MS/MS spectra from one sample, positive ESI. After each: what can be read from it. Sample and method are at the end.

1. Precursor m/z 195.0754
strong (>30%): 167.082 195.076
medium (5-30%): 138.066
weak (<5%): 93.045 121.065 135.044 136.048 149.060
Ion C9H11N2O3+, likely [M+H]+ of C9H10N2O3; structure open. Estimated probability 0.70. Elutes at 1.7 min.
Fragment ions: 167.082 = C8H11N2O2+; 195.076 = C9H11N2O3+ precursor

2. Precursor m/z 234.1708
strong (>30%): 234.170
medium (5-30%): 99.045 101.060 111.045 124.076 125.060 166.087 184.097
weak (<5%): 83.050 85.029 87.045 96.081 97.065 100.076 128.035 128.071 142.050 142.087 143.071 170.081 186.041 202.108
Small ions: 101.060 C5H9O2+, 100.076 C5H10NO+, 87.045 C4H7O2+. Tentative formulas, best first: C11H24NO4+ (score 0.22, explains 63%). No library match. Elutes at 1.2 min.

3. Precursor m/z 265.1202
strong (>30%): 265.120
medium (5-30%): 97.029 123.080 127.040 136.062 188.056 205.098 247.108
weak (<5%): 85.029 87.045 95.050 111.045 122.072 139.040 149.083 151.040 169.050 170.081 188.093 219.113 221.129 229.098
Small ions: 127.040 C6H7O3+, 122.072 C6H8N3+, 111.045 C6H7O2+, 97.029 C5H5O2+, 95.050 C6H7O+, 87.045 C4H7O2+, 85.029 C4H5O2+. No formula scored well. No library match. Elutes at 1.0 min.

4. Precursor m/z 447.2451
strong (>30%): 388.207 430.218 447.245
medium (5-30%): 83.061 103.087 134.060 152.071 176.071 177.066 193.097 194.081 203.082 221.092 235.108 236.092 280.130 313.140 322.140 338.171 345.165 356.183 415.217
Precursor loses C3H9NO2 to 356.183. Small ions: 103.087 C4H11N2O+, 83.061 C4H7N2+. No formula scored well. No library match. Elutes at 1.8 min.

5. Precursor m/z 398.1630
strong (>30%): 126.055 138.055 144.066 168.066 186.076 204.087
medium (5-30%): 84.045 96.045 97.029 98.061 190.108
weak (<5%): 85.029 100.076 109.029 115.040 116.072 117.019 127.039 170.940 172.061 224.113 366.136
Tentatively COC1C(O)C(CO)OC(OC2C(O)C(CO)OC(O)C2NC(C)=O)C1O or a related isomer (C15H27NO11, [M+H]+). Class: Organooxygen compounds. Estimated probability 0.52. Elutes at 0.7 min.
Fragment ions: 84.045 = C4H6NO+; 96.045 = C5H6NO+; 97.029 = C5H5O2+; 98.061 = C5H8NO+; 126.055 = C6H8NO2+; 127.039 = C6H7O3+; 138.055 = C7H8NO2+; 144.066 = C6H10NO3+; 168.066 = C8H10NO3+; 186.076 = C8H12NO4+; 190.108 = C8H16NO4+; 204.087 = C8H14NO5+

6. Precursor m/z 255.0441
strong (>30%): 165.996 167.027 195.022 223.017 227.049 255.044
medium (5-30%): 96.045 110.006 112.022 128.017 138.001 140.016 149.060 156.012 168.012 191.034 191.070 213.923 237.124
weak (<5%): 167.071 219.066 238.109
Tentative formulas, best first: C10H11N2O4S+ (score 0.37, explains 84%). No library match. Elutes at 1.7 min.

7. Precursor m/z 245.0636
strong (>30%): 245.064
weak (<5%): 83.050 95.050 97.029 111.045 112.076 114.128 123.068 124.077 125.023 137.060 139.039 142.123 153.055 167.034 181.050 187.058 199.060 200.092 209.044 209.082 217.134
Precursor loses 2 H2O to 209.044. Small ions: 124.077 C7H10NO+, 95.050 C6H7O+, 83.050 C5H7O+. No formula scored well. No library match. Elutes at 1.5 min.

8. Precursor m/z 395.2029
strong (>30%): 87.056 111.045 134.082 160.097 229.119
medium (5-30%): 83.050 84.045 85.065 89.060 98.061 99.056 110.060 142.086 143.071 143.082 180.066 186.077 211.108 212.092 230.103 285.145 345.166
Small ions: 143.082 C6H11N2O2+, 134.082 C5H12NO3+, 99.056 C4H7N2O+, 98.061 C5H8NO+, 89.060 C4H9O2+, 87.056 C3H7N2O+, 85.065 C5H9O+, 84.045 C4H6NO+, 83.050 C5H7O+. Commonly read as 89.060 (polyethylene glycol unit), 84.045 (glutamate or glutamine fragment), though other structures fit. Tentative formulas, best first: C16H31N2O9+ (score 0.32, explains 100%). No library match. Elutes at 1.5 min.

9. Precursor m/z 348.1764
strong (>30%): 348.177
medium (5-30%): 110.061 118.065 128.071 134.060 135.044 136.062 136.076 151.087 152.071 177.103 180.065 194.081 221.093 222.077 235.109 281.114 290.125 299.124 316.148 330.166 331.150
Best ion formula, uncertain: C14H26N3O7+. Another ion of the same compound would help confirm this. Estimated probability 0.77. Elutes at 0.6 min.
Fragment ions: 110.061 = C6H8NO+; 118.065 = C8H8N+; 128.071 = C6H10NO2+; 134.060 = C8H8NO+; 135.044 = C8H7O2+; 136.062 = C4H10NO4+; 136.076 = C8H10NO+; 151.087 = C8H11N2O+; 152.071 = C8H10NO2+; 177.103 = C10H13N2O+; 180.065 = C9H10NO3+; 221.093 = C11H13N2O3+; 222.077 = C11H12NO4+; 235.109 = C12H15N2O3+; 281.114 = C13H17N2O5+; 290.125 = C12H20NO7+; 299.124 = C13H19N2O6+; 331.150 = C14H23N2O7+; 348.177 = C14H26N3O7+ precursor

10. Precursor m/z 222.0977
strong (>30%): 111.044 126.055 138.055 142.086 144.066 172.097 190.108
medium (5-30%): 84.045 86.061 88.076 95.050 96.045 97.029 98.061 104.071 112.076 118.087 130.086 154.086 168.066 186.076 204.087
Ion C8H16NO6+, likely [M+H]+ of C8H15NO6; structure open. Estimated probability 0.96. Elutes at 0.6 min.
Fragment ions: 84.045 = C4H6NO+; 86.061 = C4H8NO+; 88.076 = C4H10NO+; 95.050 = C6H7O+; 96.045 = C5H6NO+; 97.029 = C5H5O2+; 98.061 = C5H8NO+; 104.071 = C4H10NO2+; 111.044 = C6H7O2+; 112.076 = C6H10NO+; 118.087 = C5H12NO2+; 126.055 = C6H8NO2+; 130.086 = C6H12NO2+; 138.055 = C7H8NO2+; 142.086 = C7H12NO2+; 144.066 = C6H10NO3+; 168.066 = C8H10NO3+; 186.076 = C8H12NO4+; 204.087 = C8H14NO5+

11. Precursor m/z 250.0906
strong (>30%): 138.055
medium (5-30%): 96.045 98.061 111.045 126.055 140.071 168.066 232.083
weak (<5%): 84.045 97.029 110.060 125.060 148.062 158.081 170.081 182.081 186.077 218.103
Best ion formula, uncertain: C7H17NNaO7+. Another ion of the same compound would help confirm this. Much of the strong signal is not assigned to this ion. Elutes at 0.8 min.

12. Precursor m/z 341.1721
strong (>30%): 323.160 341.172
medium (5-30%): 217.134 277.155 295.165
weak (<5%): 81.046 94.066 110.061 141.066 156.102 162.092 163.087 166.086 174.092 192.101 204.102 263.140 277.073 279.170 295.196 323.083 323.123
Tentative formulas, best first: C16H25N2O6+ (score 0.78, explains 79%). Top candidate: [M+H]+ of C16H24N2O6. If C16H25N2O6+: fragments: 323.160 C16H23N2O5+, 295.165 C15H23N2O4+, 279.170 C15H23N2O3+, 277.155 C15H21N2O3+, 263.140 C14H19N2O3+, 217.134 C13H17N2O+, 204.102 C12H14NO2+, 174.092 C11H12NO+, 163.087 C9H11N2O+, 162.092 C10H12NO+, 156.102 C8H14NO2+, 141.066 C6H9N2O2+, 110.061 C6H8NO+, 94.066 C6H8N+, 81.046 C4H5N2+. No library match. Elutes at 1.7 min.

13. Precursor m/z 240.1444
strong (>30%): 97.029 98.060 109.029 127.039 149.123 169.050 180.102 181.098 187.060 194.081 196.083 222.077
Best ion formula, uncertain: C9H22NO6+. Another ion of the same compound would help confirm this. Elutes at 0.7 min.

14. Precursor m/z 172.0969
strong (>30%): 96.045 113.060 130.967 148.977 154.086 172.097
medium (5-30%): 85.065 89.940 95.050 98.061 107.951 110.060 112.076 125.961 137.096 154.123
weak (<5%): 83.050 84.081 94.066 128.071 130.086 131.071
Best ion formula, uncertain: C8H14NO3+. Estimated probability 0.62. Elutes at 1.8 min.
Fragment ions: 85.065 = C5H9O+; 95.050 = C6H7O+; 96.045 = C5H6NO+; 98.061 = C5H8NO+; 110.060 = C6H8NO+; 112.076 = C6H10NO+; 113.060 = C6H9O2+; 128.071 = C6H10NO2+; 131.071 = C6H11O3+; 154.086 = C8H12NO2+; 172.097 = C8H14NO3+ precursor

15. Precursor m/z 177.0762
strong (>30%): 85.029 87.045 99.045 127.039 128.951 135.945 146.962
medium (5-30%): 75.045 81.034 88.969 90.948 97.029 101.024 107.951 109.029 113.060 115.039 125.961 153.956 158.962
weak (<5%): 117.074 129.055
Ion formula C7H13O5+; adduct and structure open. Possibly formed in the source. Estimated probability 0.98. Elutes at 0.8 min.
Fragment ions: 75.045 = C3H7O2+; 81.034 = C5H5O+; 85.029 = C4H5O2+; 87.045 = C4H7O2+; 97.029 = C5H5O2+; 99.045 = C5H7O2+; 101.024 = C4H5O3+; 109.029 = C6H5O2+; 113.060 = C6H9O2+; 115.039 = C5H7O3+; 127.039 = C6H7O3+; 129.055 = C6H9O3+

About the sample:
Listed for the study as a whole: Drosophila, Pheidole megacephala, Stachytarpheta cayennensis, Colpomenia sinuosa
Instrument: Q Exactive
This injection: latitude and longitude as deposited: 21.64 N, 158.06 W; material: seawater dissolved organic matter; extract: methanol (100%); method: C18 reverse phase, positive mode, Q Exactive
Project: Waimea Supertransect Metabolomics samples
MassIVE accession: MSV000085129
